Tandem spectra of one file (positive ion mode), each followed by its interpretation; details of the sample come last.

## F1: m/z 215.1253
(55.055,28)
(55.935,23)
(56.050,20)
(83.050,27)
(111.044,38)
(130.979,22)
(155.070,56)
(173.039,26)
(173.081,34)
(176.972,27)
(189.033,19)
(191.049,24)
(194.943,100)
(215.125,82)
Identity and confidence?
By mass alone: 56.050 C3H6N+. It comes off at 54 s.

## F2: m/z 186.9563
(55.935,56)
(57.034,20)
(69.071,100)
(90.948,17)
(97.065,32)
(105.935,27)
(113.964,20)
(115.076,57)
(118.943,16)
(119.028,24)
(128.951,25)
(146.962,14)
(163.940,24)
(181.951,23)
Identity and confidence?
Likely iron adduct ion: FeC4H5NO4+. It comes off at 52 s.

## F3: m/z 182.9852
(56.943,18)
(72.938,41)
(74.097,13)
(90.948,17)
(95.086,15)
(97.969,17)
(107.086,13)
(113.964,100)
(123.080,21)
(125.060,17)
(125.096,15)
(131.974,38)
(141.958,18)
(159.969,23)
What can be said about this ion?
Likely iron adduct ion: FeC5H7N2O2+. This scan alone may not settle the call. It comes off at 53 s.

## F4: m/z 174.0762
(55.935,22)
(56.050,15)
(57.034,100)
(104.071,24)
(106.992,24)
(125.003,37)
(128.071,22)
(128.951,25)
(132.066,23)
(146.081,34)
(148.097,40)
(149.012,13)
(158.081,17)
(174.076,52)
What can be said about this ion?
Ion formula probably C7H12NO4+. It comes off at 60 s.
Peak formulas, by exact mass: 56.050 C3H6N+ | 57.034 C3H5O+ | 104.071 C4H10NO2+ (loss of C3H2O2) | 128.071 C6H10NO2+ (loss of CH2O2) | 132.066 C5H10NO3+ (loss of C2H2O) | 146.081 C6H12NO3+ (loss of CO) | 174.076 precursor

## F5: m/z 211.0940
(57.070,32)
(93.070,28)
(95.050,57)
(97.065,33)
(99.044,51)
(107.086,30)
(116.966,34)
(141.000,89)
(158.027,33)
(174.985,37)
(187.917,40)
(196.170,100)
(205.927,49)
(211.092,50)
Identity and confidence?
By mass alone: 99.044 C5H7O2+, 97.065 C6H9O+, 57.070 C4H9+. It comes off at 57 s.

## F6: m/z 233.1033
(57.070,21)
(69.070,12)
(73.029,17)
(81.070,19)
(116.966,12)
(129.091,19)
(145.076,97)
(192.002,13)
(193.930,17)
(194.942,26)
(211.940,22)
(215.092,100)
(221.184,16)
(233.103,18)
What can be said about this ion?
Ion C11H13N4O2+, likely [M+H]+ of C11H12N4O2; structure open. It comes off at 55 s.
Peak formulas, by exact mass: 57.070 C4H9+ | 69.070 C5H9+ | 73.029 C3H5O2+ | 81.070 C6H9+ | 145.076 C9H9N2+ (loss of C2H4N2O2) | 215.092 C11H11N4O+ (loss of H2O) | 233.103 precursor

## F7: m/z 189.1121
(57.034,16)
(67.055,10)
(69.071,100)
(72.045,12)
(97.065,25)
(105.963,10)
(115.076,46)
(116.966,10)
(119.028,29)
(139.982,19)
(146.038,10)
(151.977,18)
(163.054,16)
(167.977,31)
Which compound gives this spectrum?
Ion C9H17O4+, likely [M+H]+ of C9H16O4; structure open. It comes off at 58 s.
Peak formulas, by exact mass: 57.034 C3H5O+ | 67.055 C5H7+ | 69.071 C5H9+ | 97.065 C6H9O+ (loss of C3H8O3) | 115.076 C6H11O2+ (loss of C3H6O2)

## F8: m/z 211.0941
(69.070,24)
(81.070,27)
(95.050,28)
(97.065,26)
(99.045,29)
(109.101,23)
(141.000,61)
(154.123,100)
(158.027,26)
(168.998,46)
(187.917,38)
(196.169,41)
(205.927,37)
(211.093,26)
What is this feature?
By mass alone: 109.101 C8H13+, 99.045 C5H7O2+, 97.065 C6H9O+, 81.070 C6H9+, 69.070 C5H9+. It comes off at 52 s.

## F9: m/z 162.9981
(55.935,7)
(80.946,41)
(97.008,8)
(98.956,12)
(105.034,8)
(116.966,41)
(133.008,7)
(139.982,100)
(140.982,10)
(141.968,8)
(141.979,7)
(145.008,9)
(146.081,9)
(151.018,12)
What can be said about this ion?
Reads as inorganic or metal-containing ion. It comes off at 58 s.

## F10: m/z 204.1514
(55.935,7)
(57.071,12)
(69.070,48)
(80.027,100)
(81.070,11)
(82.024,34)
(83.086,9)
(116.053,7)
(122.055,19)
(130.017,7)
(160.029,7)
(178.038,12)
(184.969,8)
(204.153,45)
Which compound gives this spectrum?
By mass alone: 83.086 C6H11+, 81.070 C6H9+, 69.070 C5H9+, 57.071 C4H9+. It comes off at 55 s.

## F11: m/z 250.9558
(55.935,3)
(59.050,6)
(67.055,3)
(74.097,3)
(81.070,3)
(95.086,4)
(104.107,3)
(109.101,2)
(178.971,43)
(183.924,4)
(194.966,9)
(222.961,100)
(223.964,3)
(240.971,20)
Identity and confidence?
Reads as inorganic or metal-containing ion. It comes off at 51 s.

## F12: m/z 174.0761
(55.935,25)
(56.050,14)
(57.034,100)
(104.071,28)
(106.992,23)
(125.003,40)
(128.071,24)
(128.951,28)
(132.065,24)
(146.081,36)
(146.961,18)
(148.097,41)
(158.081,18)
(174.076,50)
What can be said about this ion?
Ion formula probably C7H12NO4+. It comes off at 54 s.
Peak formulas, by exact mass: 56.050 C3H6N+ | 57.034 C3H5O+ | 104.071 C4H10NO2+ (loss of C3H2O2) | 128.071 C6H10NO2+ (loss of CH2O2) | 132.065 C5H10NO3+ (loss of C2H2O) | 146.081 C6H12NO3+ (loss of CO) | 174.076 precursor

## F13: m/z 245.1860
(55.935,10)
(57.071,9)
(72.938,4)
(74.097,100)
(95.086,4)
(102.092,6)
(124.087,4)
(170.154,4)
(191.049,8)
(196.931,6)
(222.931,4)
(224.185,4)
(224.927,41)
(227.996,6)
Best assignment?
Ion formula probably C12H25N2O3+. Another ion of the same compound would help confirm this. It comes off at 52 s.
Peak formulas, by exact mass: 57.071 C4H9+ | 74.097 C4H12N+ | 95.086 C7H11+ | 102.092 C5H12NO+

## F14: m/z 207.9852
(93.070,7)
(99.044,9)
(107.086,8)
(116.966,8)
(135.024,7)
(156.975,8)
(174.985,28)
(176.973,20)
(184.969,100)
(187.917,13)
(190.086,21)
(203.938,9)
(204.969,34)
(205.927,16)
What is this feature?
No confident match or formula. It comes off at 55 s.

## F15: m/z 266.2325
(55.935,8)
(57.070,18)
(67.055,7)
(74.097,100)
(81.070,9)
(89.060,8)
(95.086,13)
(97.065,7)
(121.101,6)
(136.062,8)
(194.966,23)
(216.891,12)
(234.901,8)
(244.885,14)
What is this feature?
By mass alone: 74.097 C4H12N+, 57.070 C4H9+. It comes off at 53 s.

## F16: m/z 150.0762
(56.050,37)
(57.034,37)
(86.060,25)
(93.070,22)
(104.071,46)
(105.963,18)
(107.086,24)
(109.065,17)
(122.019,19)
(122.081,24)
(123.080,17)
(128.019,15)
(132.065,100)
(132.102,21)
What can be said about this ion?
Ion C5H12NO4+, likely [M+H]+ of C5H11NO4; structure open. It comes off at 54 s.

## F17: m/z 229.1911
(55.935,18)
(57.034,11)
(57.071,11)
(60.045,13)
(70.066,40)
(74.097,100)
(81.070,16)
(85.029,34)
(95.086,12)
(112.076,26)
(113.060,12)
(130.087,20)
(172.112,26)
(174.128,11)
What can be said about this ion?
Ion formula probably C12H25N2O2+. Another ion of the same compound would help confirm this. It comes off at 53 s.
Peak formulas, by exact mass: 57.034 C3H5O+ | 57.071 C4H9+ | 60.045 C2H6NO+ | 70.066 C4H8N+ | 74.097 C4H12N+ | 81.070 C6H9+ | 85.029 C4H5O2+ | 95.086 C7H11+ | 112.076 C6H10NO+ | 113.060 C6H9O2+ | 130.087 C6H12NO2+ (loss of C6H13N)

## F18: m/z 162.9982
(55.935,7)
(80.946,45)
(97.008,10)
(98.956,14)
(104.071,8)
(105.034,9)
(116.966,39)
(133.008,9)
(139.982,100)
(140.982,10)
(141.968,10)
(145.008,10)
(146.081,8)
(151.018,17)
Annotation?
Reads as inorganic or metal-containing ion. This scan alone may not settle the call. It comes off at 52 s.

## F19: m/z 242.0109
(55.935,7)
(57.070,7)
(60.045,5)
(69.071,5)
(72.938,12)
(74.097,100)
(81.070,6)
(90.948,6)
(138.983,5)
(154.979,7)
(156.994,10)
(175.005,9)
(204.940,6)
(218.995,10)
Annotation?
Likely iron adduct ion: FeC8H12NO4+. This scan alone may not settle the call. It comes off at 55 s.

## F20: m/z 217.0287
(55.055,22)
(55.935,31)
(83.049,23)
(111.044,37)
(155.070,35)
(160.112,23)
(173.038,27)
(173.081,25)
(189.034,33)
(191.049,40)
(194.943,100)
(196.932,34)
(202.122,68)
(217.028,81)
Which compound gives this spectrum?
Neutral losses: CO to 189.034. By mass alone: 111.044 C6H7O2+, 83.049 C5H7O+, 55.055 C4H7+. It comes off at 56 s.

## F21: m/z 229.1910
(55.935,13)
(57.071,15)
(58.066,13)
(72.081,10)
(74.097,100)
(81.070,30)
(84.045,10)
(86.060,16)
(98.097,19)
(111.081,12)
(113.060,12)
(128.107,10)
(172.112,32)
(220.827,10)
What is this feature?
Ion formula probably C12H25N2O2+. Another ion of the same compound would help confirm this. It comes off at 59 s.
Peak formulas, by exact mass: 57.071 C4H9+ | 58.066 C3H8N+ | 72.081 C4H10N+ | 74.097 C4H12N+ | 81.070 C6H9+ | 84.045 C4H6NO+ | 86.060 C4H8NO+ | 98.097 C6H12N+ | 111.081 C7H11O+ | 113.060 C6H9O2+ | 128.107 C7H14NO+

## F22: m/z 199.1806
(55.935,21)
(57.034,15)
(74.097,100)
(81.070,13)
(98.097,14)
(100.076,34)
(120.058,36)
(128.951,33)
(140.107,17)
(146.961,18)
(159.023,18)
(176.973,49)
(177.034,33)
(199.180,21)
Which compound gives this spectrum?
Composition C11H23N2O+; not identified further. This scan alone may not settle the call. Some main peaks are unassigned, so the spectrum may be mixed. It comes off at 51 s.

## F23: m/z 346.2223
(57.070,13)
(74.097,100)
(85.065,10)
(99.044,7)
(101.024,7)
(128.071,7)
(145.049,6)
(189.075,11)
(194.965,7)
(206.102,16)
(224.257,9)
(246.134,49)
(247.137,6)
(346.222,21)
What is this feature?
Ion formula probably C17H32NO6+. It comes off at 55 s.
Chance of each structure for C17H31NO6 [M+H]+: CC1(C)CC(O)CC(C)(C)N1CCOC(=O)CCC(=O)OCCO (in silico) 0.08 | COC(=O)CC(OCCN1C(C)(C)CC(O)CC1(C)C)C(=O)OC 0.05 | something else 0.87
Peak formulas, by exact mass: 57.070 C4H9+ | 74.097 C4H12N+ | 85.065 C5H9O+ | 99.044 C5H7O2+ | 101.024 C4H5O3+ | 128.071 C6H10NO2+ | 246.134 C11H20NO5+ | 346.222 precursor

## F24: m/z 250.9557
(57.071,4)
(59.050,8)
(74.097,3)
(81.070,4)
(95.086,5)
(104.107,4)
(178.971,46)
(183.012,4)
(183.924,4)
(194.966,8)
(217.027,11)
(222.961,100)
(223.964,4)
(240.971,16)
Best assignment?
Reads as inorganic or metal-containing ion. It comes off at 57 s.

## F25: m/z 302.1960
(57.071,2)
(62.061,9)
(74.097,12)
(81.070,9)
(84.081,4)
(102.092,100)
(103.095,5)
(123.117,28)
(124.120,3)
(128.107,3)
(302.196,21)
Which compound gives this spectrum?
Tentatively CC1(C)CC(OC(=O)CCC(=O)O)CC(C)(C)N1CCO (C15H27NO5, [M+H]+). It comes off at 56 s.
Chance of each structure for C15H27NO5 [M+H]+: CC1(C)CC(OC(=O)CCC(=O)O)CC(C)(C)N1CCO 0.65 | CC1(C)CC(O)CC(C)(C)N1CCOC(=O)CCC(=O)O 0.05 | CCON1C(C)(C)CC(OC(=O)CCC(=O)O)CC1(C)C 0.04 | CC(O)N1C(C)(C)CC(OC(=O)CCC(=O)O)CC1(C)C 0.03 | something else 0.23
Peak formulas, by exact mass: 62.061 C2H8NO+ | 74.097 C4H12N+ | 81.070 C6H9+ | 102.092 C5H12NO+ | 123.117 C9H15+ | 302.196 precursor

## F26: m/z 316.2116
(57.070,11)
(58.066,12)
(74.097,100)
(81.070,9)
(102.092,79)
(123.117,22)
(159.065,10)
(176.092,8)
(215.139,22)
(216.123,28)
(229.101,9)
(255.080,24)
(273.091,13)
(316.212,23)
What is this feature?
[M+H]+ of C16H29NO5; a weak lead is COC(=O)CCC(=O)OCCN1C(C)(C)CC(O)CC1(C)C or something close to it. It comes off at 59 s.
Chance of each structure for C16H29NO5 [M+H]+: COC(=O)CCC(=O)OCCN1C(C)(C)CC(O)CC1(C)C 0.34 | C=C(CC(=O)OC)OOCCN1C(C)(C)CC(O)CC1(C)C 0.17 | COC(=O)CCC(=O)OCCN1C(C)(C)CCC(O)C1(C)C 0.03 | something else 0.46
Peak formulas, by exact mass: 57.070 C4H9+ | 58.066 C3H8N+ | 74.097 C4H12N+ | 81.070 C6H9+ | 102.092 C5H12NO+ | 123.117 C9H15+ | 159.065 C7H11O4+ | 176.092 C7H14NO4+ | 216.123 C10H18NO4+ | 316.212 precursor

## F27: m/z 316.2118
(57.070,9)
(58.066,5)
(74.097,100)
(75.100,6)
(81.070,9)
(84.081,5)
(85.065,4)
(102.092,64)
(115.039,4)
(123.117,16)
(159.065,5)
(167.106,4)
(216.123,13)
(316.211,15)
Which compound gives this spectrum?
[M+H]+ of C16H29NO5; a weak lead is COC(=O)CCC(=O)OCCN1C(C)(C)CC(O)CC1(C)C or something close to it. It comes off at 53 s.
Chance of each structure for C16H29NO5 [M+H]+: COC(=O)CCC(=O)OCCN1C(C)(C)CC(O)CC1(C)C 0.34 | C=C(CC(=O)OC)OOCCN1C(C)(C)CC(O)CC1(C)C 0.17 | COC(=O)CCC(=O)OCCN1C(C)(C)CCC(O)C1(C)C 0.03 | something else 0.46
Peak formulas, by exact mass: 57.070 C4H9+ | 58.066 C3H8N+ | 74.097 C4H12N+ | 81.070 C6H9+ | 84.081 C5H10N+ | 102.092 C5H12NO+ | 115.039 C5H7O3+ | 123.117 C9H15+ | 216.123 C10H18NO4+ | 316.211 precursor

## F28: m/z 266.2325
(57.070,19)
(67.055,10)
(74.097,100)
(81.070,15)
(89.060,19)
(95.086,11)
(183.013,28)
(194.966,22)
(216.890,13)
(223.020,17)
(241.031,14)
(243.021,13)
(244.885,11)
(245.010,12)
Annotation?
By mass alone: 74.097 C4H12N+, 57.070 C4H9+. It comes off at 59 s.

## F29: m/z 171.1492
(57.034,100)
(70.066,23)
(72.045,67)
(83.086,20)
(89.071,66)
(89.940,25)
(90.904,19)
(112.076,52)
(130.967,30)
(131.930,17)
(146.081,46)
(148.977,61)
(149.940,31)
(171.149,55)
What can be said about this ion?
Ion C9H19N2O+, likely [M+H]+ of C9H18N2O; structure open. It comes off at 53 s.
Peak formulas, by exact mass: 57.034 C3H5O+ | 70.066 C4H8N+ | 72.045 C3H6NO+ (loss of C6H13N) | 83.086 C6H11+ (loss of C3H8N2O) | 89.071 C3H9N2O+ (loss of C6H10) | 112.076 C6H10NO+ (loss of C3H9N) | 171.149 precursor

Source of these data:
Source given for the study: environmental samples
MS platform: Q Exactive HF
Preparation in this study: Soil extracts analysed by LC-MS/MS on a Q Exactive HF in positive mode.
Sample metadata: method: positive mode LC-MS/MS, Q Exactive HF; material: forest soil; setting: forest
Dataset: Tuebingen Forest Soil Meta-Metabolome
